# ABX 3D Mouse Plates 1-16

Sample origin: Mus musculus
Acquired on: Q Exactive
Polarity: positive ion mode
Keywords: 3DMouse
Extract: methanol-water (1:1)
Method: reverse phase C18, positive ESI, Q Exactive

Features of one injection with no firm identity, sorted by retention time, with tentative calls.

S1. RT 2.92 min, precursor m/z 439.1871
201.055; 100 C12H9O3+
256.061; 70 C14H10NO4+ (loss of C10H17NO2)
439.187; 69 C24H27N2O6+ precursor
72.081; 55 C4H10N+
323.092; 46 C19H15O5+ (loss of C5H12N2O)
422.160; 39 C24H24NO6+ (loss of NH3)
147.044; 36 C9H7O2+
204.102; 33 C12H14NO2+
298.108; 28 C17H16NO4+ (loss of C7H11NO2)
86.097; 22 C5H12N+
292.202; 18
291.066; 11 C18H11O4+ (loss of C6H16N2O2)
70.066; 8 C4H8N+
206.118; 8 C12H16NO2+
275.176; 7 C16H23N2O2+ (loss of C8H4O4)
315.133; 6 C17H19N2O4+ (loss of C7H8O2)
120.081; 5 C8H10N+
202.058; 5
294.216; 5
84.081; 5 C5H10N+
423.164; 4
394.164; 4 C23H24NO5+ (loss of CH3NO)
324.096; 4
293.205; 4
Best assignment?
C24H27N2O6+; most likely C24H26N2O6 as [M+H]+. No structure assigned.

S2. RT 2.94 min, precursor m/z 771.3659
70.066; 100 C4H8N+
120.081; 64 C8H10N+
86.097; 42 C5H12N+
318.167; 37
72.081; 29 C4H10N+
199.108; 26 C9H15N2O3+
116.071; 14 C5H10NO2+
171.113; 14 C8H15N2O2+
263.139; 13 C14H19N2O3+
295.164; 12
219.113; 11 C12H15N2O2+
745.735; 9
251.140; 8 C13H19N2O3+
221.112; 8
84.045; 7 C4H6NO+
78.044; 6
56.067; 5
Best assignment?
Best ion formula, uncertain: C34H52N8NaO11+. This ion alone may not settle the call.

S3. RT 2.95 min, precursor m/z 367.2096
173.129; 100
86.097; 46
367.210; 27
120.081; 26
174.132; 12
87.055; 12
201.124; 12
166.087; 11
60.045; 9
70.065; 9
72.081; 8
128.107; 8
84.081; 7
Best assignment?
Small ions: 173.129 C8H17N2O2+, 128.107 C7H14NO+, 120.081 C8H10N+, 87.055 C3H7N2O+, 86.097 C5H12N+, 84.081 C5H10N+, 72.081 C4H10N+, 70.065 C4H8N+, 60.045 C2H6NO+. Often a marker: 120.081 (phenylalanine immonium), 86.097 (leucine or isoleucine immonium); isomers are possible.

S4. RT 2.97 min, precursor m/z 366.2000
173.129; 100 C8H17N2O2+ (loss of C10H11NO3)
86.097; 40 C5H12N+
120.081; 21 C8H10N+
201.124; 18 C9H17N2O3+ (loss of C9H11NO2)
166.087; 10 C9H12NO2+
87.056; 9 C3H7N2O+
60.045; 6 C2H6NO+
128.107; 5 C7H14NO+
72.081; 5 C4H10N+
70.066; 4 C4H8N+
What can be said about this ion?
[M+H]+ of C18H27N3O5; a weak lead is Ser-Leu-Phe, CC(C)CC(NC(=O)C(N)CO)C(=O)NC(Cc1ccccc1)C(=O)O or something close to it.
Possible structures for C18H27N3O5 [M+H]+ (probability): Ser-Leu-Phe, CC(C)CC(NC(=O)C(N)CO)C(=O)NC(Cc1ccccc1)C(=O)O: 0.26; Ser-Ile-Phe, CCC(C)C(NC(=O)C(N)CO)C(=O)NC(Cc1ccccc1)C(=O)O: 0.07; other: 0.67

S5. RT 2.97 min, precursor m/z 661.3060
86.097; 100 C5H12N+
70.066; 72 C4H8N+
72.081; 53 C4H10N+
661.303; 35 C30H46N4NaO11+ precursor
120.081; 27 C8H10N+
358.174; 15 C17H25N3NaO4+
84.081; 14 C5H10N+
497.240; 13
301.151; 13 C12H21N4O5+
455.230; 13
398.205; 11 C20H29N3NaO4+
129.102; 11 C6H13N2O+
541.263; 10
136.076; 10 C8H10NO+
201.122; 9
84.045; 9 C4H6NO+
538.952; 8
189.086; 8
110.072; 7 C5H8N3+
382.399; 7
132.988; 7 C2HN2O5+
135.938; 6
56.999; 6
91.116; 6
56.050; 6 C3H6N+
57.926; 5
Best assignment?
C30H46N4NaO11+; most likely C30H46N4O11 as [M+Na]+. No structure assigned. A better scan would help confirm this.
Possible structures for C30H46N4O11 [M+Na]+ (probability): CC(C)CC(NC(=O)C(NCC(=O)C(O)C(O)C(O)CO)C(C)O)C(=O)NC(Cc1ccccc1)C(=O)N1CCCC1C(=O)O (in silico): 0.08; CC(C)CC(NC(=O)C1CCCN1C(=O)C(NCC(=O)C(O)C(O)C(O)CO)C(C)O)C(=O)NC(Cc1ccccc1)C(=O)O (in silico): 0.06; other: 0.86

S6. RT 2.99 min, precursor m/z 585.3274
70.066; 100 C4H8N+
357.215; 54 C16H29N4O5+
155.082; 53 C7H11N2O2+
86.097; 52 C5H12N+
226.119; 32 C10H16N3O3+
72.081; 22 C4H10N+
104.107; 17 C5H14NO+
120.081; 16 C8H10N+
201.123; 12 C9H17N2O3+
136.076; 11 C8H10NO+
129.103; 10 C6H13N2O+
84.081; 10 C5H10N+
295.166; 9 C15H23N2O4+
251.140; 9 C13H19N2O3+
110.072; 9 C5H8N3+
116.071; 9 C5H10NO2+
132.102; 8 C6H14NO2+
127.087; 5 C6H11N2O+
198.124; 5 C9H16N3O2+
101.071; 4 C4H9N2O+
323.164; 4
183.150; 4 C10H19N2O+
Which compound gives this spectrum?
C26H45N6O9+; most likely C26H44N6O9 as [M+H]+. No structure assigned. Likely class: Polypeptides.

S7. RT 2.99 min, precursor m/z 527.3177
86.097; 100 C5H12N+
70.066; 89 C4H8N+
72.081; 52 C4H10N+
155.082; 31 C7H11N2O2+
120.081; 31 C8H10N+
110.071; 23 C5H8N3+
84.081; 22 C5H10N+
127.087; 21 C6H11N2O+
116.071; 21 C5H10NO2+
84.045; 16 C4H6NO+
129.102; 16 C6H13N2O+
101.071; 15 C4H9N2O+
243.134; 8 C11H19N2O4+
130.086; 8 C6H12NO2+
242.151; 8 C11H20N3O3+
136.076; 7 C8H10NO+
206.119; 6 C12H16NO2+
201.124; 6 C9H17N2O3+
143.118; 6 C7H15N2O+
169.098; 6 C8H13N2O2+
102.055; 5 C4H8NO2+
173.129; 5 C8H17N2O2+
368.225; 5
237.123; 5 C12H17N2O3+
169.133; 5 C9H17N2O+
60.045; 5 C2H6NO+
187.072; 5 C7H11N2O4+
254.046; 4
Best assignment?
C24H43N6O7+; most likely C24H42N6O7 as [M+H]+. No structure assigned. Likely class: Polypeptides.

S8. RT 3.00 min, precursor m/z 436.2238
436.224; 100 C25H30N3O4+ precursor
86.097; 85 C5H12N+
348.124; 62 C21H18NO4+ (loss of C4H12N2)
72.081; 42 C4H10N+
419.197; 38 C25H27N2O4+ (loss of NH3)
70.066; 31 C4H8N+
120.081; 27 C8H10N+
291.065; 21 C18H11O4+ (loss of C7H19N3)
265.086; 13 C17H13O3+ (loss of C8H17N3O)
84.081; 12 C5H10N+
129.102; 12 C6H13N2O+
290.081; 12 C18H12NO3+ (loss of C7H18N2O)
110.071; 10 C5H8N3+
130.086; 9 C6H12NO2+
145.028; 8 C9H5O2+
203.094; 8
143.118; 8 C7H15N2O+
418.214; 8 C25H28N3O3+ (loss of H2O)
74.060; 5 C3H8NO+
146.037; 4
84.044; 4 C4H6NO+
185.164; 4 C10H21N2O+
263.071; 4 C17H11O3+ (loss of C8H19N3O)
347.140; 4 C21H19N2O3+ (loss of C4H11NO)
What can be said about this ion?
C25H30N3O4+; most likely C25H29N3O4 as [M+H]+. No structure assigned.
Possible structures for C25H29N3O4 [M+H]+ (probability): Cadabicine, O=C1C=Cc2ccc(O)c(c2)Oc2ccc(cc2)C=CC(=O)NCCCNCCCCN1: 0.22; O=C1C=Cc2ccc(cc2)Oc2cc(ccc2O)C=CC(=O)NCCCNCCCCN1 (in silico): 0.06; other: 0.72
